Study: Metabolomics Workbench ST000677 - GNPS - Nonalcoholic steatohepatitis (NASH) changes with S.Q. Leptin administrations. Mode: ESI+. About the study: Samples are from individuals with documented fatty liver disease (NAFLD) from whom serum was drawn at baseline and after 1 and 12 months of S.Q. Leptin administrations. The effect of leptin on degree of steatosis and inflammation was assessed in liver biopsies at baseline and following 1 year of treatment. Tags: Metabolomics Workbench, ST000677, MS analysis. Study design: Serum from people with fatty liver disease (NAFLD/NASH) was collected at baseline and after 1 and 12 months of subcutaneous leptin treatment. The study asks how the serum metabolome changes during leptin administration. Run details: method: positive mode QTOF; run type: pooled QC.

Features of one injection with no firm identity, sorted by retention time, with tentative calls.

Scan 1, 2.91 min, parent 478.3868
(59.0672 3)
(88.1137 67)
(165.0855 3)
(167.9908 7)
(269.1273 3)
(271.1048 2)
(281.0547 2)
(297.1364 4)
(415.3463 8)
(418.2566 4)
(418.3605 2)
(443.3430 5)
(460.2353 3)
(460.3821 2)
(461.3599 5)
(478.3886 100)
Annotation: The ion is C29H52NO4+. This scan alone may not settle the call.

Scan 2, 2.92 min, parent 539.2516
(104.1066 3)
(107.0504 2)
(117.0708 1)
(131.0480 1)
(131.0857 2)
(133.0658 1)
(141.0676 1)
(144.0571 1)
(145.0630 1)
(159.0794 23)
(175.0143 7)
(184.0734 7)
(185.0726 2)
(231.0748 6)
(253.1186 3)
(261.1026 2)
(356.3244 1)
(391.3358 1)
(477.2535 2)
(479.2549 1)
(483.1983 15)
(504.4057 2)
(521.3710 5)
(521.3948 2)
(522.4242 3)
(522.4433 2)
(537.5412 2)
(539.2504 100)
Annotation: By mass alone: 131.0857 C10H11+, 104.1066 C5H14NO+.

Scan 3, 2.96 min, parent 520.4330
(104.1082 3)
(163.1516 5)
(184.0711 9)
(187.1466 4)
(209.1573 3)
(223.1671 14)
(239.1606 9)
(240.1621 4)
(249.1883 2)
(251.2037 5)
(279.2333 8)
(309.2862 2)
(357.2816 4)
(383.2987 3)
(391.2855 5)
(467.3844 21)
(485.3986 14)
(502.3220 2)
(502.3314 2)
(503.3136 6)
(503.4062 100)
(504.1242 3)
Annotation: Mass differences fit NH3 to 503.4062, H2O + NH3 to 485.3986.

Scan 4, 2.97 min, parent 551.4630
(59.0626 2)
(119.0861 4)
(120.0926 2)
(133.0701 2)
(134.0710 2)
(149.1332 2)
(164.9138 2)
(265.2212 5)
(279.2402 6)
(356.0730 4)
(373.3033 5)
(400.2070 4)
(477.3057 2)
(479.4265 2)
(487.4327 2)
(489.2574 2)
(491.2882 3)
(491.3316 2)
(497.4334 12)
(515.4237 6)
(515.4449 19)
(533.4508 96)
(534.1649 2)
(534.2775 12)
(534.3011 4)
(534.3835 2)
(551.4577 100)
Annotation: Mass differences fit 2 H2O to 515.4449, 3 H2O to 497.4334.

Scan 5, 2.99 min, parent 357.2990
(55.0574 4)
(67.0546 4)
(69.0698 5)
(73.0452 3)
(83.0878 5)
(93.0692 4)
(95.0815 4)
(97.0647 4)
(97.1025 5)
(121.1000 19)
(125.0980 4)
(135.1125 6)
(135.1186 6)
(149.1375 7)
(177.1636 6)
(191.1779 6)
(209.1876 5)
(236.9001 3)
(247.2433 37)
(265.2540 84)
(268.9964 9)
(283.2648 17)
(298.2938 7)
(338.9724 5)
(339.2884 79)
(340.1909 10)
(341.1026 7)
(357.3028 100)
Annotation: Mass differences fit H2O to 339.2884. By mass alone: 135.1125 C5H15N2O2+, 69.0698 C5H9+, 67.0546 C5H7+.

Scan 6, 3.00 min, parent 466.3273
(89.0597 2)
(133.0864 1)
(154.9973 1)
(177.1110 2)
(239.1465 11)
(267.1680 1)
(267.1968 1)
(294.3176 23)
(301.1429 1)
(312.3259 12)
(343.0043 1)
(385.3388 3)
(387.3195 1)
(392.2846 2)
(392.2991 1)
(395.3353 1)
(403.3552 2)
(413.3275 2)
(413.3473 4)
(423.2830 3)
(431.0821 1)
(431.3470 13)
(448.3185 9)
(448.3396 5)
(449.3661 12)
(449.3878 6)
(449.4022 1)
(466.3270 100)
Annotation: The ion is C23H49NO6P+. This scan alone may not settle the call.

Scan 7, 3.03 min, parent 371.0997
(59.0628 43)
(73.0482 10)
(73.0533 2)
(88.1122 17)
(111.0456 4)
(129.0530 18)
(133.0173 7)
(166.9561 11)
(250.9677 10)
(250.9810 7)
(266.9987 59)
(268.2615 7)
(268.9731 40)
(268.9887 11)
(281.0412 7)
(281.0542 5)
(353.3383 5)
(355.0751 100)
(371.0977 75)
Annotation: Reads as siloxane background ion.

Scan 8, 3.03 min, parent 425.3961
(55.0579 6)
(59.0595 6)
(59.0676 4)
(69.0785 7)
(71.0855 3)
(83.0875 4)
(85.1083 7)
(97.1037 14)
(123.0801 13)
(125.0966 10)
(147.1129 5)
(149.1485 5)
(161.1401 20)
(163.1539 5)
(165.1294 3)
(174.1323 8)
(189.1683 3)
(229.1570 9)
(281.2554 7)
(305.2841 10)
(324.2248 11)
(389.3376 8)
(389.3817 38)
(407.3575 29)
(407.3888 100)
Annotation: Ion formula probably C27H53O3+.

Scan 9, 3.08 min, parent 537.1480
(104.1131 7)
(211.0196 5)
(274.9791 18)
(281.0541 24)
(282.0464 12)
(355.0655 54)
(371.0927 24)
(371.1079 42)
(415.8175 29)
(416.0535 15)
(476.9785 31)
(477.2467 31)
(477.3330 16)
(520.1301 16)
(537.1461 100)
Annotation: Reads as siloxane background ion. This scan alone may not settle the call.

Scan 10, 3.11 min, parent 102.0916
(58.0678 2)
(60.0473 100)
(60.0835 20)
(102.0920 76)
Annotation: Ion formula probably C5H12NO+.

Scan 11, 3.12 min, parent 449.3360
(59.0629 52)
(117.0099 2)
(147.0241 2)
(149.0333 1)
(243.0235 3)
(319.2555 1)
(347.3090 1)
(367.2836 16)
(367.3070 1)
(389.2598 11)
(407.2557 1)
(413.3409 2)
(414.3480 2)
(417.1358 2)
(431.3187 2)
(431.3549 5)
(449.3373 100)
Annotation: Ion formula probably C26H45N2O4+. Another ion of the same compound would help confirm this.

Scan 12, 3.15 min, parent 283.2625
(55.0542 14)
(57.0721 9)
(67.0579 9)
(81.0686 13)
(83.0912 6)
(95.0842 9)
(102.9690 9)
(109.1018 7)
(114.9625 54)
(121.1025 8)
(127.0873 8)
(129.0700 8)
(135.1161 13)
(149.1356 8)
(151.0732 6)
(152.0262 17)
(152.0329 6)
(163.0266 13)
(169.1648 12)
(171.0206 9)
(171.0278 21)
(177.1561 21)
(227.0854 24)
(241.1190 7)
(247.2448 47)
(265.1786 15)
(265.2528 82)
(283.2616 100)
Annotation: Likely formula C18H34O2 ([M+H]+, ion C18H35O2+).

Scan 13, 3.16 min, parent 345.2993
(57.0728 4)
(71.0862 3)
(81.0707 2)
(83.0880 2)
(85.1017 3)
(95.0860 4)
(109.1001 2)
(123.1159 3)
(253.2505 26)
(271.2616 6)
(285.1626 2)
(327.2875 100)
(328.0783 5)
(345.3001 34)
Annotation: Tentatively the lipid MG 17:0 (C20H40O4, [M+H]+).
Annotated peaks: 345.3001 C20H41O4+ precursor; 327.2875 C20H39O3+ (H2O lost); 271.2616 C17H35O2+ (C3H6O2 lost)

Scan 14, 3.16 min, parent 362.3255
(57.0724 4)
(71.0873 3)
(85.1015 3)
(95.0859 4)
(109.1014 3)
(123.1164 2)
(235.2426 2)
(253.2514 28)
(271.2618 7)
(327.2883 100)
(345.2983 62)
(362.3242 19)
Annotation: Likely the lipid MG 17:0 (C20H40O4, [M+NH4]+).
Annotated peaks: 362.3242 C20H44NO4+ precursor; 345.2983 C20H41O4+ (NH3 lost); 327.2883 C20H39O3+ (H2O + NH3 lost); 271.2618 C17H35O2+ (C3H9NO2 lost); 253.2514 C17H33O+; 95.0859 C7H11+

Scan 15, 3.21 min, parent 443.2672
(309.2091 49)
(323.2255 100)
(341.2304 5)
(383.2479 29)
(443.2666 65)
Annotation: Mass differences fit C2H4O2 to 383.2479. Formula candidates: C21H39N4O4S+ 0.14.

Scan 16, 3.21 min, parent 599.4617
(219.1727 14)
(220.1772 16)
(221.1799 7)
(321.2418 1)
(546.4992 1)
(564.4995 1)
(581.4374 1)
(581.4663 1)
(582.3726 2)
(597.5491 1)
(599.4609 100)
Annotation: Ion formula probably C36H64NaO5+. Another ion of the same compound would help confirm this.

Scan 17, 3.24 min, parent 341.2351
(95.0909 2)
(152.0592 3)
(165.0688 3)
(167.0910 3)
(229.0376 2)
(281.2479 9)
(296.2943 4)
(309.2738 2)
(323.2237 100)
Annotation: Likely calcium adduct ion: CaC18H37O3+.

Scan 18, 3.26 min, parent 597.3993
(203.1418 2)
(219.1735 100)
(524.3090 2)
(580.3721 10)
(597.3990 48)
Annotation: Formula candidates: C34H53N4O5+ 0.33.

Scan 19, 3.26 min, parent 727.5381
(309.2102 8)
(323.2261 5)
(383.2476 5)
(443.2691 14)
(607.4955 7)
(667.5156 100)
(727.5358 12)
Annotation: Formula candidates: C38H81O8P2+ 0.19.
